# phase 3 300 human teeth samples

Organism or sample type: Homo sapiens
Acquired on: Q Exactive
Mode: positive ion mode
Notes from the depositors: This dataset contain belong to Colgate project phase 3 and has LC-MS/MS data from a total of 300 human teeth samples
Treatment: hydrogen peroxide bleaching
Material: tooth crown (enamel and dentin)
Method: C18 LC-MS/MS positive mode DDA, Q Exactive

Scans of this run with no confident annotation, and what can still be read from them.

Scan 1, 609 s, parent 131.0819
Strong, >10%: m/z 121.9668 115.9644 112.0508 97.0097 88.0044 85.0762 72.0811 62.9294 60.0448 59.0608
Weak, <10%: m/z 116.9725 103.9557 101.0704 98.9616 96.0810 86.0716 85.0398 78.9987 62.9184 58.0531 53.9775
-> Fragments: 85.0762 C4H9N2+, 72.0811 C4H10N+, 60.0448 C2H6NO+, 59.0608 C2H7N2+. Tentative composition C5H11N2O2+. Some main peaks are unassigned, so the spectrum may be mixed.

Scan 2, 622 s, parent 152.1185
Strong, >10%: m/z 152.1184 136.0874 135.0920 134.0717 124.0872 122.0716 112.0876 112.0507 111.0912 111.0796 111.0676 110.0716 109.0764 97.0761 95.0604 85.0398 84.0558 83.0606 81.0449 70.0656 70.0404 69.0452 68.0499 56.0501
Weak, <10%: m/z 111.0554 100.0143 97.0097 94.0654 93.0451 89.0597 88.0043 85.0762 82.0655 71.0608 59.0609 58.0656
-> Fragment formulas: 112.0876 C5H10N3+, 110.0716 C5H8N3+. Ion C8H14N3+, likely [M+H]+ of C8H13N3; structure open. Confidence 0.71.

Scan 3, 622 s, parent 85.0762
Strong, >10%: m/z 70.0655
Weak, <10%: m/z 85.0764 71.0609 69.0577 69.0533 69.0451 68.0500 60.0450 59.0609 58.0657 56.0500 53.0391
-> Fragment formulas: 71.0609 C3H7N2+, 59.0609 C2H7N2+, 58.0657 C3H8N+. Composition C4H9N2+; not identified further.

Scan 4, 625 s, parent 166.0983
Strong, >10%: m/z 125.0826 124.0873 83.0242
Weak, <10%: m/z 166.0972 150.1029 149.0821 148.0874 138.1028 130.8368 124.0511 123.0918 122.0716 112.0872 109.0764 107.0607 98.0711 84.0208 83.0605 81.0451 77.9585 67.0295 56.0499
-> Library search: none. Formula: undetermined. Mass differences fit C2H2O to 124.0873. Small ions: 148.0874 C8H10N3+, 125.0826 C5H9N4+, 124.0873 C6H10N3+, 107.0607 C6H7N2+, 83.0242 C3H3N2O+.

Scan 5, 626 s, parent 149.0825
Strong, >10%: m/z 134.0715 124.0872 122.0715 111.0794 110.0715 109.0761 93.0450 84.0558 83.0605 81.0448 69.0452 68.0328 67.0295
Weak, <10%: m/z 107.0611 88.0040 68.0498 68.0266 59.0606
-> Peaks explained: 110.0715 C5H8N3+, 67.0295 C3H3N2+. Tentative composition C7H9N4+. Confidence 0.90.

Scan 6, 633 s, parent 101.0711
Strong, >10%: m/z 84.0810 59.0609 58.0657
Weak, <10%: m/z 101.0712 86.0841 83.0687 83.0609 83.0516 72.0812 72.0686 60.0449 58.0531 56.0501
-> Fragment formulas: 60.0449 C2H6NO+, 59.0609 C2H7N2+, 58.0657 C3H8N+, 56.0501 C3H6N+. Ion C4H9N2O+, likely [M+H]+ of C4H8N2O; structure open. Confidence 0.82.

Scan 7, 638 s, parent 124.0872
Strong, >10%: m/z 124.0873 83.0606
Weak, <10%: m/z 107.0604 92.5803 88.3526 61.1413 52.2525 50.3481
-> Composition C6H10N3+; not identified further. This scan alone may not settle the call. Confidence 0.98.

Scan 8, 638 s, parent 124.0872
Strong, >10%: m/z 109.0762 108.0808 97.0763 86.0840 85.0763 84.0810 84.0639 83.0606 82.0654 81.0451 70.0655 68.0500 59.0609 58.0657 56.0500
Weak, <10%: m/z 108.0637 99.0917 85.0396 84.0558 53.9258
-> Main product ions: 85.0763 C4H9N2+, 68.0500 C4H6N+. Composition C6H10N3+; not identified further. Confidence 0.92.

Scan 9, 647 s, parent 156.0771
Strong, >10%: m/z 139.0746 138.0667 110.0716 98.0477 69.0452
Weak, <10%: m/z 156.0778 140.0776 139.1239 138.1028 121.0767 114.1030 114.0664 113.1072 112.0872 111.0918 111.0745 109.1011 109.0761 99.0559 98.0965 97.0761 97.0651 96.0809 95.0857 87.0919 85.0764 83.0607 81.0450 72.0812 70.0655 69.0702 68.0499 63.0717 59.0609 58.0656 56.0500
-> Main product ions: 138.0667 C6H8N3O+, 110.0716 C5H8N3+, 97.0761 C5H9N2+, 69.0452 C3H5N2+. [M+H]+ of C6H9N3O2, probably histidine, NC(Cc1c[nH]cn1)C(=O)O. Confidence 0.78.
Structure candidates for C6H9N3O2 [M+H]+, most likely first: 0.78 histidine, NC(Cc1c[nH]cn1)C(=O)O; 0.22 other

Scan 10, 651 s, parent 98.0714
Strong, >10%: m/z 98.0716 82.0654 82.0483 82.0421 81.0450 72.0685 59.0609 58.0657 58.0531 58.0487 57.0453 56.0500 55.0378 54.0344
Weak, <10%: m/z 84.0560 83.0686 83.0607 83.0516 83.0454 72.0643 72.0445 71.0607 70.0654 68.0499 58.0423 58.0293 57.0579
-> Assigned ions: 59.0609 C2H7N2+, 58.0657 C3H8N+, 57.0453 C2H5N2+, 56.0500 C3H6N+. Composition C4H8N3+; not identified further. Some main peaks are unassigned, so the spectrum may be mixed.

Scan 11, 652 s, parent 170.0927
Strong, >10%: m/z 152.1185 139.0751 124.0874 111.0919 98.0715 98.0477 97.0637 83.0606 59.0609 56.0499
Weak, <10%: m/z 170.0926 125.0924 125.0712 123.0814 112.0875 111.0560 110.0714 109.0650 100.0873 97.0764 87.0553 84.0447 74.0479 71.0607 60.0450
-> Fragment formulas: 124.0874 C6H10N3+, 111.0919 C6H11N2+, 83.0606 C4H7N2+, 59.0609 C2H7N2+. Ion C7H12N3O2+, likely [M+H]+ of C7H11N3O2; structure open. Confidence 0.76.

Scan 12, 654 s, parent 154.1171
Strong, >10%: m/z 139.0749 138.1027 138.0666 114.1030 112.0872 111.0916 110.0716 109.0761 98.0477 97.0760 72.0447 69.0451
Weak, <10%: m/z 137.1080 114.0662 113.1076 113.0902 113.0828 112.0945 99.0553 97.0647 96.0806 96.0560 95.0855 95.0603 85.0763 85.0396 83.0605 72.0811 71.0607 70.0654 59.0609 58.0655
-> Composition C7H13N4+; not identified further. The selected precursor is its M+1 isotope peak. Confidence 0.98.

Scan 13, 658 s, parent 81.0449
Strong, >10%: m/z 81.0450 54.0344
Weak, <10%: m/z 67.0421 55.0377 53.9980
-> Ion C4H5N2+, likely [M+H]+ of C4H4N2; structure open. Confidence 0.88.
Structure candidates for C4H4N2 [M+H]+, most likely first: 0.11 Pyrimidine, c1cncnc1; 0.11 Pyrazine, c1cnccn1; 0.11 Pyridazine, c1ccnnc1; 0.67 other

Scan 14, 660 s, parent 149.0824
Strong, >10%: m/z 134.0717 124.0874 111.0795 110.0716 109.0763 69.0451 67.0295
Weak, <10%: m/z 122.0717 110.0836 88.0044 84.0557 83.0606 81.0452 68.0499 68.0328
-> Peaks explained: 110.0716 C5H8N3+, 109.0763 C6H9N2+, 67.0295 C3H3N2+. Tentative composition C7H9N4+.
